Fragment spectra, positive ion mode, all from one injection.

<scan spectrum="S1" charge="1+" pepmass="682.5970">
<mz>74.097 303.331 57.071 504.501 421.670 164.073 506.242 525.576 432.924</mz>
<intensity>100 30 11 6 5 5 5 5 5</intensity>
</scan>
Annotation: Tentative composition C41H80NO6+. Observed at 412 s.
Peaks: m/z 57.071 C4H9+ | m/z 74.097 C4H12N+

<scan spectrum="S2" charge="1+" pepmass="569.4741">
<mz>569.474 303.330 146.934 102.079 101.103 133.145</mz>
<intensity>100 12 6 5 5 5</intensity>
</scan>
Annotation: The ion is C32H66NaO6+. This ion alone may not settle the call. Observed at 434 s.

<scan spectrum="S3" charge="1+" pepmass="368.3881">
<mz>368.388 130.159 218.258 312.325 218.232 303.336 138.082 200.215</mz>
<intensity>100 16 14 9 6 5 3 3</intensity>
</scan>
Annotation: Tentative composition C24H50NO+. Observed at 416 s.

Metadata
MS platform: Q Exactive HF
Run details: run type: medium control
Study: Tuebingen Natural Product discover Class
Tags: Natural compounds, Streptomyces
